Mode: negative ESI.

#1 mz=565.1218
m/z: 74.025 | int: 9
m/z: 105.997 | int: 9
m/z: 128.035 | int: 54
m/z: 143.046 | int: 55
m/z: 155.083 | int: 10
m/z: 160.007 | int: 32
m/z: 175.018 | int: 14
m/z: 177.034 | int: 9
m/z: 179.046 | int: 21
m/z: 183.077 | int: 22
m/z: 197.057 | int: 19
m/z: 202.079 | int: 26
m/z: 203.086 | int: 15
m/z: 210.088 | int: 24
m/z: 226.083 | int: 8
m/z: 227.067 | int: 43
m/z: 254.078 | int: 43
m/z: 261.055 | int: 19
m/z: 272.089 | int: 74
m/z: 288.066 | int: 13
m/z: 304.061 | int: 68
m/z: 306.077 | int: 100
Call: Formula: undetermined. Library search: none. It comes off at 317 s. Energy setting: 30.

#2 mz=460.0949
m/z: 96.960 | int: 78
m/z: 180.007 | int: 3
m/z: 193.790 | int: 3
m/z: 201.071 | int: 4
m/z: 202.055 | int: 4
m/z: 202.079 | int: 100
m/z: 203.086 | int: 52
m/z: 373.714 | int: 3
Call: Ranked ion formulas (unconfirmed): C18H23ClN3O7S- (86% of fragment height). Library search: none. It comes off at 318 s. Energy setting: 30.

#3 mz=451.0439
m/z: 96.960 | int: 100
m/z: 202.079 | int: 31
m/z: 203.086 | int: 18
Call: Formula: undetermined. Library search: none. It comes off at 318 s. Energy setting: 30.

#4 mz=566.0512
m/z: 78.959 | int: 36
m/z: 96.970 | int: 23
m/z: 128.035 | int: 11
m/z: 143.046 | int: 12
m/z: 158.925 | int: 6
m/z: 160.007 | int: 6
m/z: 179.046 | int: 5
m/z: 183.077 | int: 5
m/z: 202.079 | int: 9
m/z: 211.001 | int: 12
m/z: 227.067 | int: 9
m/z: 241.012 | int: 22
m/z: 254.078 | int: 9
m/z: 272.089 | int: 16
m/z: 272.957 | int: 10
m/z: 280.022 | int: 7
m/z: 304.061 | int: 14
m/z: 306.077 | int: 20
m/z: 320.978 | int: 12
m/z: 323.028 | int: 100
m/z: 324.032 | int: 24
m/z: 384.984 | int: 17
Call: Ion formula C15H23N2O17P2-; adduct and structure open. The selected precursor is its M+1 isotope peak. Confidence 0.97. The spectrum may be mixed. It comes off at 319 s. Energy setting: 30.

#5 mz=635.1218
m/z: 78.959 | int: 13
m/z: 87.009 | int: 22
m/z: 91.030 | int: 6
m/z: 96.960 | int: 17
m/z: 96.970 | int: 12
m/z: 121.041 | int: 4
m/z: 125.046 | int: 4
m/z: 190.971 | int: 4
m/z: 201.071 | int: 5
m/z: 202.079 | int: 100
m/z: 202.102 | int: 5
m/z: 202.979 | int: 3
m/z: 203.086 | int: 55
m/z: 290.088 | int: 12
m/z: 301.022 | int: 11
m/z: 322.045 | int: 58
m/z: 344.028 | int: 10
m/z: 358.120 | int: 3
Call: [M+Na-2H]- of C20H31N4O16P, probably CMP-N-acetyl-beta-neuraminate, CC(=O)NC1C(O)CC(OP(=O)(O)OCC2OC(n3ccc(N)nc3=O)C(O)C2O)(C(=O)O)OC1C(O)C(O)CO. Class: Pyrimidine nucleotides. Another ion of the same compound would help confirm this. Confidence 0.71. It comes off at 317 s. Energy setting: 30.

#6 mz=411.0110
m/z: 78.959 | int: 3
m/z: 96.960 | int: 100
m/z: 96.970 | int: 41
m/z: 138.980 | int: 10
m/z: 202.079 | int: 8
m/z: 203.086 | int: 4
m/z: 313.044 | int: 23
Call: Ranked ion formulas (unconfirmed): C8H16N2O13PS- (94% of fragment height). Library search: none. It comes off at 319 s. Energy setting: 30.

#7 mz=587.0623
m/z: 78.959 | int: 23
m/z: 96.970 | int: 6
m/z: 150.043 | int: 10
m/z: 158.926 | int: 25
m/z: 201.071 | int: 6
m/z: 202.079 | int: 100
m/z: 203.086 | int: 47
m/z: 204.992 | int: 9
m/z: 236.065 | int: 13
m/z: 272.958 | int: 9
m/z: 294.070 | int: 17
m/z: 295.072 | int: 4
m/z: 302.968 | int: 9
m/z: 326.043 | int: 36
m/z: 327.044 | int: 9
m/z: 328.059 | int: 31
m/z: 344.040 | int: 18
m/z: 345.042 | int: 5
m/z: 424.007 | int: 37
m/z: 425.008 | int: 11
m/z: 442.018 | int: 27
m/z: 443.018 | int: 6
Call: Tentative composition C16H22N5O15P2-. The selected precursor is its M+1 isotope peak. Confidence 0.82. It comes off at 314 s. Energy setting: 30.

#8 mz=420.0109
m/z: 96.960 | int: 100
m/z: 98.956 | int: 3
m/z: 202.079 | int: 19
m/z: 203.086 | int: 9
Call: Reads as inorganic or metal-containing ion. Confidence 0.65. It comes off at 318 s. Energy setting: 30.

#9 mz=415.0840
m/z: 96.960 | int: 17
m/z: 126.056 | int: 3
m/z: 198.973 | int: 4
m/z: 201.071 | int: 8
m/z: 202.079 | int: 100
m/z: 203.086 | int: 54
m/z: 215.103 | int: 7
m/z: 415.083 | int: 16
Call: Ranked ion formulas (unconfirmed): C15H20N4O6PS- (95% of fragment height). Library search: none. It comes off at 319 s. Energy setting: 30.

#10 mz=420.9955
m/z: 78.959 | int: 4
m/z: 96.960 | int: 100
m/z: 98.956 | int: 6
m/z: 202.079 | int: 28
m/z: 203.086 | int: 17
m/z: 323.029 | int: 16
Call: Ranked ion formulas (unconfirmed): C9H14N2O13PS- (81% of fragment height). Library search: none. It comes off at 319 s. Energy setting: 30.

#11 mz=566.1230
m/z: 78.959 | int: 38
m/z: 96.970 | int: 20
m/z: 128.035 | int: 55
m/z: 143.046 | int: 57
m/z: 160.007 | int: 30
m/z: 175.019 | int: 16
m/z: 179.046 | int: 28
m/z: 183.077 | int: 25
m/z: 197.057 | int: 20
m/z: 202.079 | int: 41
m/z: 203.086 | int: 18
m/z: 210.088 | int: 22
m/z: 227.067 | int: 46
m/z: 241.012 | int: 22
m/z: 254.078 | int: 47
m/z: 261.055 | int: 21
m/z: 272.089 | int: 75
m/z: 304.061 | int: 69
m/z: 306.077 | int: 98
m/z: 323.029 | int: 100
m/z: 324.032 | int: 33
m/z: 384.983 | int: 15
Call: Formula: undetermined. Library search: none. It comes off at 319 s. Energy setting: 30.

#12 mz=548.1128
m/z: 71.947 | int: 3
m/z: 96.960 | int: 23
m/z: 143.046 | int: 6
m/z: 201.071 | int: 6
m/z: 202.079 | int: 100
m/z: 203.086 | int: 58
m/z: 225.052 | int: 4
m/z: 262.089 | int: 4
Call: Ranked ion formulas (unconfirmed): C27H22N3O8S- (84% of fragment height). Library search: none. It comes off at 316 s. Energy setting: 30.

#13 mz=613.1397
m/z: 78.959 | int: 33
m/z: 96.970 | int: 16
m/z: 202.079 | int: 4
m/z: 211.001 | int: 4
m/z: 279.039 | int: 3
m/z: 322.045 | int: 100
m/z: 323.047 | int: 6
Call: [M-H]- of C20H31N4O16P, probably CMP-N-acetyl-beta-neuraminate, CC(=O)NC1C(O)CC(OP(=O)(O)OCC2OC(n3ccc(N)nc3=O)C(O)C2O)(C(=O)O)OC1C(O)C(O)CO. Class: Pyrimidine nucleotides. Confidence 0.75. It comes off at 316 s. Energy setting: 30.
Candidates for C20H31N4O16P [M-H]-, with the chance of each: CMP-N-acetyl-beta-neuraminate, CC(=O)NC1C(O)CC(OP(=O)(O)OCC2OC(n3ccc(N)nc3=O)C(O)C2O)(C(=O)O)OC1C(O)C(O)CO 0.75; not listed 0.25

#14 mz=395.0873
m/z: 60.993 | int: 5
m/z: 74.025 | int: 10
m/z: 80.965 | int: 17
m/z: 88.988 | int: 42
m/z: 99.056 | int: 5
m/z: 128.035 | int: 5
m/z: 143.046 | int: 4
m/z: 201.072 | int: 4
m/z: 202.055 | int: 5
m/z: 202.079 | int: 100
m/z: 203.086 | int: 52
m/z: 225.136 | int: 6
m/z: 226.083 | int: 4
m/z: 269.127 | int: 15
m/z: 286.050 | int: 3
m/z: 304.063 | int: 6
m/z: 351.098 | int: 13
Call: Mass differences fit CO2 to 351.098. Ranked ion formulas (unconfirmed): C12H19N4O9S- (87% of fragment height). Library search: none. It comes off at 314 s. Energy setting: 30.

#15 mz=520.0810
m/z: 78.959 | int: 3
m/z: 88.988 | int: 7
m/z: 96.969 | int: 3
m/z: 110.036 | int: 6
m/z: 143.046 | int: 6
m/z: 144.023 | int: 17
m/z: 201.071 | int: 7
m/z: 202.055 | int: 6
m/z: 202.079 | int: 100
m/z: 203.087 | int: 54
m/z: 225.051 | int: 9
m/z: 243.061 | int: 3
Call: Formula: undetermined. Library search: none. It comes off at 315 s. Energy setting: 30.

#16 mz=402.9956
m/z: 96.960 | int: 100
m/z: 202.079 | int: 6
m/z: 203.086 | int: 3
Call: Reads as inorganic or metal-containing ion. Confidence 0.80. It comes off at 318 s. Energy setting: 30.

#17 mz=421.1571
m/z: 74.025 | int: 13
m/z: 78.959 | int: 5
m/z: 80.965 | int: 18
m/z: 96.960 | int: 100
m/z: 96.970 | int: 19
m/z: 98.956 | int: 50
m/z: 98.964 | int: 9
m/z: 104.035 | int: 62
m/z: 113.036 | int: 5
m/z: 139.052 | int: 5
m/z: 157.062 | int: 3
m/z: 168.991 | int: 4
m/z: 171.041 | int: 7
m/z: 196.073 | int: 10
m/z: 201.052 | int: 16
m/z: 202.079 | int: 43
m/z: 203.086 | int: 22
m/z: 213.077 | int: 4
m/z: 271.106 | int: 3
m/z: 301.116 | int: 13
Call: Formula: undetermined. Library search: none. It comes off at 315 s. Energy setting: 30.

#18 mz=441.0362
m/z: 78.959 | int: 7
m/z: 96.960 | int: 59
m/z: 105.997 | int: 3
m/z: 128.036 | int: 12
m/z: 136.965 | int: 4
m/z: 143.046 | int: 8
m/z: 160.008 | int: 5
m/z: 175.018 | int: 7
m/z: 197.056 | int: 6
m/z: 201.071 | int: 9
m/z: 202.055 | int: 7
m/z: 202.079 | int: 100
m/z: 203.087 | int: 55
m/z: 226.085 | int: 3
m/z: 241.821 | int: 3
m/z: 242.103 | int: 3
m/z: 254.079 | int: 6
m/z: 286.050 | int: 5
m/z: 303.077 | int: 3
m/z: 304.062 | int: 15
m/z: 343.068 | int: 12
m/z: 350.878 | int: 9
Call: Formula: undetermined. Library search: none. It comes off at 316 s. Energy setting: 30.

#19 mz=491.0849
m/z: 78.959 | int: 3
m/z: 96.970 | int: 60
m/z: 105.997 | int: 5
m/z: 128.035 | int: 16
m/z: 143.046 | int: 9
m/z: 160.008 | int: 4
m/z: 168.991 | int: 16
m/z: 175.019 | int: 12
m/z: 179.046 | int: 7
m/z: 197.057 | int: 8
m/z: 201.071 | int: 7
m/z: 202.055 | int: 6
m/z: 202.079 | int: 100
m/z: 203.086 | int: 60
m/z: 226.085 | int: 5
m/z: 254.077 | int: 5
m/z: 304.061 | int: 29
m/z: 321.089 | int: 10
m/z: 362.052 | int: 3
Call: Formula: undetermined. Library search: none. It comes off at 315 s. Energy setting: 30.

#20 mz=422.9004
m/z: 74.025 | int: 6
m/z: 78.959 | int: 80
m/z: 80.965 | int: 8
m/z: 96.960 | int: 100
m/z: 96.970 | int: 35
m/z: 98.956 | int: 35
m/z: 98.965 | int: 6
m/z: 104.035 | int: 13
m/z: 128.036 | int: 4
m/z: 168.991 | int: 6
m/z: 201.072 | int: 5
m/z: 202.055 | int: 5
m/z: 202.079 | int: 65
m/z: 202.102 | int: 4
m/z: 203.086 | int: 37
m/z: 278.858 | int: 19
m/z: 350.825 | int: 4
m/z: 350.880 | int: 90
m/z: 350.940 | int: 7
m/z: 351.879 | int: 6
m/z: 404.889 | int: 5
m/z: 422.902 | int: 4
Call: Reads as inorganic or metal-containing ion. Confidence 0.65. It comes off at 316 s. Energy setting: 30.

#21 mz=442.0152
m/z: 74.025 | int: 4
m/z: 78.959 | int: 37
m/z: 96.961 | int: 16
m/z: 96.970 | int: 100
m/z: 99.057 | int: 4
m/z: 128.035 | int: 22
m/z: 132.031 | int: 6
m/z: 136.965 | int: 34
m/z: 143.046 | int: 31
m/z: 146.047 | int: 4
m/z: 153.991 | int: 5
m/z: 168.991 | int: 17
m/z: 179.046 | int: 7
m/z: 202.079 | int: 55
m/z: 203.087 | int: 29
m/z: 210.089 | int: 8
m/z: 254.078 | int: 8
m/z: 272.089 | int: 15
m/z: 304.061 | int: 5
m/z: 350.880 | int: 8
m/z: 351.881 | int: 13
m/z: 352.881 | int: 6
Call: Formula: undetermined. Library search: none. It comes off at 315 s. Energy setting: 30.

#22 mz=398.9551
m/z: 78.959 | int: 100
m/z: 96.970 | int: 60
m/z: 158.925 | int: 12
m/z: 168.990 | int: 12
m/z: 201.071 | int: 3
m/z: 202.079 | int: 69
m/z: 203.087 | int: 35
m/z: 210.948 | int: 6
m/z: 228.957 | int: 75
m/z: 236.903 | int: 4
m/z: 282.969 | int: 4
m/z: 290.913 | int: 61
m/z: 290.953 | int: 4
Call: Reads as inorganic or metal-containing ion. Confidence 0.80. It comes off at 315 s. Energy setting: 30.

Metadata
Mass spectrometer: Thermo Orbitrap Exploris 120
Run type: pooled QC
Sample: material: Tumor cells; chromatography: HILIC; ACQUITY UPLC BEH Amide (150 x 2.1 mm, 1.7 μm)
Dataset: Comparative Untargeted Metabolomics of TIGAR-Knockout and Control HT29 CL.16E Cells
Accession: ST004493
